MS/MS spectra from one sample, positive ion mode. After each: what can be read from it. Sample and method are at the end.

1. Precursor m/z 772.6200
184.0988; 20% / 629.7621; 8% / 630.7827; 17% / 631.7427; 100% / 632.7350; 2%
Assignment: Ion formula probably C44H87NO7P+. Some main peaks are unassigned, so the spectrum may be mixed. tR 59.4 min.

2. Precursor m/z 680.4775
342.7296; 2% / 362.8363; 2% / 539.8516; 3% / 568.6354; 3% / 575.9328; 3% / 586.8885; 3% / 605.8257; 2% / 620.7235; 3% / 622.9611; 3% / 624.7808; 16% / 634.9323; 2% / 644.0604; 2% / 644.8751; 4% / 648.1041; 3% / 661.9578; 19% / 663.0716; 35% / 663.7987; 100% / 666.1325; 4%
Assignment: Ion formula probably C42H67NO4P+. Another ion of the same compound would help confirm this. Some main peaks are unassigned, so the spectrum may be mixed. tR 59.4 min.

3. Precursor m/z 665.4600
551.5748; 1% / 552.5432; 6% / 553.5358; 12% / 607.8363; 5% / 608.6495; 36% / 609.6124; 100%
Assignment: Ion formula probably C42H64O4P+. What was isolated is the M+2 isotope of that ion. tR 59.4 min.

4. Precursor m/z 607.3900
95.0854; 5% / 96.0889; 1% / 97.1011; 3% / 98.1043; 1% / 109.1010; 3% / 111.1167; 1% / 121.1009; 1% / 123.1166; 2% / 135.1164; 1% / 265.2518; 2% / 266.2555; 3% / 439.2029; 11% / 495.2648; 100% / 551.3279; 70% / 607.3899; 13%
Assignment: Likely formula C38H55O4P ([M+H]+, ion C38H56O4P+). tR 59.4 min.
Structure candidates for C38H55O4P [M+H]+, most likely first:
0.15 CC(C)(C)c1ccc(OP(=O)(Oc2ccc(C(C)(C)C)cc2C(C)(C)C)Oc2ccc(C(C)(C)C)cc2C(C)(C)C)cc1 (in silico)
0.06 (2-tert-butylphenyl) bis(2,4-ditert-butylphenyl) phosphate, CC(C)(C)c1ccc(OP(=O)(Oc2ccccc2C(C)(C)C)Oc2ccc(C(C)(C)C)cc2C(C)(C)C)c(C(C)(C)C)c1
0.79 something else
Peaks:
m/z 607.3899 C38H56O4P+ precursor
m/z 551.3279 C34H48O4P+ loss of C4H8
m/z 495.2648 C30H40O4P+
m/z 439.2029 C26H32O4P+
m/z 95.0854 C7H11+

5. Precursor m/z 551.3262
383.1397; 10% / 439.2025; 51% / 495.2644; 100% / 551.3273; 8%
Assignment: Likely formula C34H47O4P ([M+H]+, ion C34H48O4P+). tR 59.5 min.
Structure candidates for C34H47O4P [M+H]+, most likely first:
0.28 bis(2,4-ditert-butylphenyl) phenyl phosphate, CC(C)(C)c1ccc(OP(=O)(Oc2ccccc2)Oc2ccc(C(C)(C)C)cc2C(C)(C)C)c(C(C)(C)C)c1
0.03 CC(C)(C)c1ccc(OP(=O)(Oc2ccc(C(C)(C)C)cc2)Oc2ccc(C(C)(C)C)cc2C(C)(C)C)cc1 (in silico)
0.69 something else
Peaks:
m/z 551.3273 C34H48O4P+ precursor
m/z 495.2644 C30H40O4P+ loss of C4H8
m/z 439.2025 C26H32O4P+
m/z 383.1397 C22H24O4P+

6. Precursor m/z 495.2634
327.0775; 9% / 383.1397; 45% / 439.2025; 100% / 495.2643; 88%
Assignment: [M+H]+ of C30H39O4P; best candidate, uncertain: tris(4-tert-butylphenyl) phosphate, CC(C)(C)c1ccc(OP(=O)(Oc2ccc(C(C)(C)C)cc2)Oc2ccc(C(C)(C)C)cc2)cc1. tR 59.5 min.
Structure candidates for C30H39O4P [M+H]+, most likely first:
0.53 tris(4-tert-butylphenyl) phosphate, CC(C)(C)c1ccc(OP(=O)(Oc2ccc(C(C)(C)C)cc2)Oc2ccc(C(C)(C)C)cc2)cc1
0.09 Tris(tert-butylphenyl) phosphate, CC(C)(C)c1ccccc1OP(=O)(Oc1ccccc1C(C)(C)C)Oc1ccccc1C(C)(C)C
0.06 tris[4-(2-methylpropyl)phenyl] phosphate, CC(C)Cc1ccc(OP(=O)(Oc2ccc(CC(C)C)cc2)Oc2ccc(CC(C)C)cc2)cc1
0.32 something else
Peaks:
m/z 495.2643 C30H40O4P+ precursor
m/z 439.2025 C26H32O4P+ loss of C4H8
m/z 383.1397 C22H24O4P+
m/z 327.0775 C18H16O4P+

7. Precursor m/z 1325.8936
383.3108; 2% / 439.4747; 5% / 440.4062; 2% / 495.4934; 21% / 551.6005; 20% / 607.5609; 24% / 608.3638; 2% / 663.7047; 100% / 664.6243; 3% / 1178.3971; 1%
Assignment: Ion formula probably C84H127O8P2+. Another ion of the same compound would help confirm this. Some main peaks are unassigned, so the spectrum may be mixed. tR 59.5 min.

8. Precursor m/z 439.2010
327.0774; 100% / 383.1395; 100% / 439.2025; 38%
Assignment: Likely formula C26H31O4P ([M+H]+, ion C26H32O4P+). tR 59.6 min.
Structure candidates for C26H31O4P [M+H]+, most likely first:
0.30 bis(4-tert-butylphenyl) phenyl phosphate, CC(C)(C)c1ccc(OP(=O)(Oc2ccccc2)Oc2ccc(C(C)(C)C)cc2)cc1
0.12 bis(2-tert-butylphenyl) phenyl phosphate, CC(C)(C)c1ccccc1OP(=O)(Oc1ccccc1)Oc1ccccc1C(C)(C)C
0.03 (2,4-ditert-butylphenyl) diphenyl phosphate, CC(C)(C)c1ccc(OP(=O)(Oc2ccccc2)Oc2ccccc2)c(C(C)(C)C)c1
0.55 something else
Peaks:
m/z 439.2025 C26H32O4P+ precursor
m/z 383.1395 C22H24O4P+ loss of C4H8
m/z 327.0774 C18H16O4P+

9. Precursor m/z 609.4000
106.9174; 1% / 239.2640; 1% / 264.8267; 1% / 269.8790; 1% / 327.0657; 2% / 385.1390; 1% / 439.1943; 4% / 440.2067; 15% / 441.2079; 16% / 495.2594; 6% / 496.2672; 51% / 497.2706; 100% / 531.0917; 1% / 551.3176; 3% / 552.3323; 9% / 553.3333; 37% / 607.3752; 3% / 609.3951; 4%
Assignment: Tentative formulas, best first: C34H57O9+, score 0.16. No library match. tR 59.6 min.

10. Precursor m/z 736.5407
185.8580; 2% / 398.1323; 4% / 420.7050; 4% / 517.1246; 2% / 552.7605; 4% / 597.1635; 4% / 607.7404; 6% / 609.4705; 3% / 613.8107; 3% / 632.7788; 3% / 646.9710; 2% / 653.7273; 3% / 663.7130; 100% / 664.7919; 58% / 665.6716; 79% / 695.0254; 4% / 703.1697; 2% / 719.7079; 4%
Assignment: Ion formula probably C51H71NNaO+. This scan alone may not settle the call. Some main peaks are unassigned, so the spectrum may be mixed. tR 59.7 min.

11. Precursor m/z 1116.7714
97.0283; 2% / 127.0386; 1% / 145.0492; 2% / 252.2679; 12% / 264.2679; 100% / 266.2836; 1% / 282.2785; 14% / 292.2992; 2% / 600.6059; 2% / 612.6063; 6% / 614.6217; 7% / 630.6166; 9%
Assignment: [M+H-H2O]+ of C60H111NO18; a weak lead is iGb3Cer d18:1/24:1, CCCCCCCCC=CCCCCCCCCCCCCCC(=O)NC(COC1OC(CO)C(OC2OC(CO)C(O)C(OC3OC(CO)C(O)C(O)C3O)C2O)C(O)C1O)C(O)C=CCCCCCCCCCCCCC or something close to it. tR 59.9 min.
Peaks:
m/z 630.6166 C42H80NO2+
m/z 614.6217 C42H80NO+
m/z 282.2785 C18H36NO+
m/z 264.2679 C18H34N+
m/z 252.2679 C17H34N+

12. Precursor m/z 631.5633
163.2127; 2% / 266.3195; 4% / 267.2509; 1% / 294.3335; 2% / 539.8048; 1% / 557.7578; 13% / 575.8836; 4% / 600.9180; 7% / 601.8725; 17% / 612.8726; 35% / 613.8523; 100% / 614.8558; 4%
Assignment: Likely inorganic or metal-containing ion. This scan alone may not settle the call. tR 59.9 min.

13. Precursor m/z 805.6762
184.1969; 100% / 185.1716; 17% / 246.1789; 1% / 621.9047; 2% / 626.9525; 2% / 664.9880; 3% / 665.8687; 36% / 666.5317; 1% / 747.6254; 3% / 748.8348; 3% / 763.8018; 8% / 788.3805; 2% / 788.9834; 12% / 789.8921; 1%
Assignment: Ion formula probably C45H94N2O7P+. This scan alone may not settle the call. Some main peaks are unassigned, so the spectrum may be mixed. tR 60.0 min.

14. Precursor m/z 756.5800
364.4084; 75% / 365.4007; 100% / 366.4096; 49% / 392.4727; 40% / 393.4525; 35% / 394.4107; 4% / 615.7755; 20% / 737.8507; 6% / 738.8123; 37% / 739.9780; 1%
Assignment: Ion formula probably C43H81NO7P+. What was isolated is the M+2 isotope of that ion. tR 60.2 min.

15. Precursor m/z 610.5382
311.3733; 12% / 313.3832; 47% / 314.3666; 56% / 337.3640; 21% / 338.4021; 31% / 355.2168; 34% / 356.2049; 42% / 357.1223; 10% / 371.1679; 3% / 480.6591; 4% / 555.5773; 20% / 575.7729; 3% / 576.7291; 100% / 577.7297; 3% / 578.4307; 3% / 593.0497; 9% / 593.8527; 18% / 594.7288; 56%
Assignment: Likely siloxane background ion. This scan alone may not settle the call. tR 60.2 min.

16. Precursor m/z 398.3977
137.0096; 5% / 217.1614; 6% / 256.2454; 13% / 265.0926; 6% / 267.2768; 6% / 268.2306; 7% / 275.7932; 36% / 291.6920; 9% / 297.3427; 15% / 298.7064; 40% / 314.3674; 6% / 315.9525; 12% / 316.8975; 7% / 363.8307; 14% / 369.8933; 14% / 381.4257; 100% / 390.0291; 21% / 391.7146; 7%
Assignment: Composition C25H52NO2+; not identified further. This scan alone may not settle the call. tR 60.2 min.

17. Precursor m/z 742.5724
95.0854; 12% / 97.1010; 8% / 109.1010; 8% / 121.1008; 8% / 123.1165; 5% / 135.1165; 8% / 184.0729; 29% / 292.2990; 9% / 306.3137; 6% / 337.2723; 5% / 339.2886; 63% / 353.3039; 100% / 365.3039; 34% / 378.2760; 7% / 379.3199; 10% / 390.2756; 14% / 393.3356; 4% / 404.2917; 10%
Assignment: Ion formula probably C42H81NO7P+. tR 60.3 min.
Peaks:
m/z 393.3356 C25H45O3+
m/z 390.2756 C20H41NO4P+
m/z 379.3199 C24H43O3+
m/z 365.3039 C23H41O3+
m/z 353.3039 C22H41O3+
m/z 339.2886 C21H39O3+
m/z 337.2723 C21H37O3+
m/z 306.3137 C21H40N+
m/z 292.2990 C20H38N+
m/z 184.0729 C5H15NO4P+
m/z 135.1165 C10H15+
m/z 123.1165 C9H15+
m/z 121.1008 C9H13+
m/z 109.1010 C8H13+
m/z 97.1010 C7H13+
m/z 95.0854 C7H11+

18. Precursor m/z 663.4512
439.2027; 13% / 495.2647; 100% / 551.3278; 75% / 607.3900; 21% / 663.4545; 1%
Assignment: [M+H]+ of C42H63O4P, probably Tris(2,4-di-tert-butylphenyl)phosphate, CC(C)(C)c1ccc(OP(=O)(Oc2ccc(C(C)(C)C)cc2C(C)(C)C)Oc2ccc(C(C)(C)C)cc2C(C)(C)C)c(C(C)(C)C)c1. tR 60.3 min.
Structure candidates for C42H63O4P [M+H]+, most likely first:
0.80 Tris(2,4-di-tert-butylphenyl)phosphate, CC(C)(C)c1ccc(OP(=O)(Oc2ccc(C(C)(C)C)cc2C(C)(C)C)Oc2ccc(C(C)(C)C)cc2C(C)(C)C)c(C(C)(C)C)c1
0.04 tris(3,5-ditert-butylphenyl) phosphate, CC(C)(C)c1cc(OP(=O)(Oc2cc(C(C)(C)C)cc(C(C)(C)C)c2)Oc2cc(C(C)(C)C)cc(C(C)(C)C)c2)cc(C(C)(C)C)c1
0.16 something else
Peaks:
m/z 663.4545 C42H64O4P+ precursor
m/z 607.3900 C38H56O4P+ loss of C4H8
m/z 551.3278 C34H48O4P+
m/z 495.2647 C30H40O4P+
m/z 439.2027 C26H32O4P+

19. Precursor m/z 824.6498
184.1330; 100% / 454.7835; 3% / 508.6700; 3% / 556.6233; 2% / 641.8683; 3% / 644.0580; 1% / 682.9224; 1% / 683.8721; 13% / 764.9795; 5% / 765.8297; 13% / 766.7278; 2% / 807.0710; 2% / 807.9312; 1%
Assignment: Tentatively the lipid PC 40:2 (C48H92NO8P, [M+H-H2O]+). tR 60.4 min.
Peaks:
m/z 184.1330 C10H18NO2+

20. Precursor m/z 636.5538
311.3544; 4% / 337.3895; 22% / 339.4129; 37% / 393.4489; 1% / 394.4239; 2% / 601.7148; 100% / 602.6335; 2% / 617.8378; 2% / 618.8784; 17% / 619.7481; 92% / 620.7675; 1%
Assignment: Composition C39H74NO5+; not identified further. This scan alone may not settle the call. Some main peaks are unassigned, so the spectrum may be mixed. tR 60.5 min.

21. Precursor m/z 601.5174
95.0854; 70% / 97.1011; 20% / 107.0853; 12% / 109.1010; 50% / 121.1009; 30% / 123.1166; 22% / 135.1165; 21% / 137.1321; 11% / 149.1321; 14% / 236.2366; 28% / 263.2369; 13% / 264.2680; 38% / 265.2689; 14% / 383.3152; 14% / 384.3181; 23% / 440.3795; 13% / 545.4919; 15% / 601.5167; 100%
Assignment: Likely formula C39H70O5 ([M+H-H2O]+, ion C39H69O4+). tR 60.5 min.
Peaks:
m/z 601.5167 C39H69O4+ precursor
m/z 545.4919 C36H65O3+ loss of C3H4O
m/z 383.3152 C23H43O4+
m/z 263.2369 C18H31O+
m/z 149.1321 C11H17+
m/z 137.1321 C10H17+
m/z 135.1165 C10H15+
m/z 123.1166 C9H15+
m/z 121.1009 C9H13+
m/z 109.1010 C8H13+
m/z 107.0853 C8H11+
m/z 97.1011 C7H13+
m/z 95.0854 C7H11+

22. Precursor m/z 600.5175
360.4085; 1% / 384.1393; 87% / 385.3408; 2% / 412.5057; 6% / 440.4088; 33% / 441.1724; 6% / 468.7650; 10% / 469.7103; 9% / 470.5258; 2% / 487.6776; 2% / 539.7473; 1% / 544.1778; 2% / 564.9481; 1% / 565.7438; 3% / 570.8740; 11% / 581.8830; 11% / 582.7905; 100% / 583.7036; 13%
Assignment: Composition C35H70NO6+; not identified further. This scan alone may not settle the call. Some main peaks are unassigned, so the spectrum may be mixed. tR 60.6 min.

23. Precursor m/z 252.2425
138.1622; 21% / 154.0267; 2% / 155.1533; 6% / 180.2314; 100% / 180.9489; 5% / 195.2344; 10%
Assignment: Composition C15H30N3+; not identified further. This scan alone may not settle the call. Some main peaks are unassigned, so the spectrum may be mixed. tR 60.6 min.

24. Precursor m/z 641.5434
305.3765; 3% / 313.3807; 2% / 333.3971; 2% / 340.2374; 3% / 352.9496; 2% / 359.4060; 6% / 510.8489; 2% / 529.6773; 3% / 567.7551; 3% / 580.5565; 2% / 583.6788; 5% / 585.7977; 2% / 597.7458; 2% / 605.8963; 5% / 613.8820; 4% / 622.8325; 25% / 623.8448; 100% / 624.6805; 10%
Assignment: Composition C37H73N2O6+; not identified further. Another ion of the same compound would help confirm this. tR 60.6 min.

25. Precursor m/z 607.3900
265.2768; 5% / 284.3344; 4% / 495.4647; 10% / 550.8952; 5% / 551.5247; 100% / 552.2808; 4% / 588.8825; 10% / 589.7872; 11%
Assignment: Ion formula probably C38H56O4P+. This scan alone may not settle the call. tR 60.7 min.

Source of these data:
Sample origin: Homo sapiens
MS platform: LTQ Orbitrap Velos
Run details: time: 12 h; method: lipidomics LC-MS/MS positive mode, HSS T3 column, LTQ Orbitrap Velos; treatment: icMERS-CoV infection; material: primary human airway epithelial cells
Dataset: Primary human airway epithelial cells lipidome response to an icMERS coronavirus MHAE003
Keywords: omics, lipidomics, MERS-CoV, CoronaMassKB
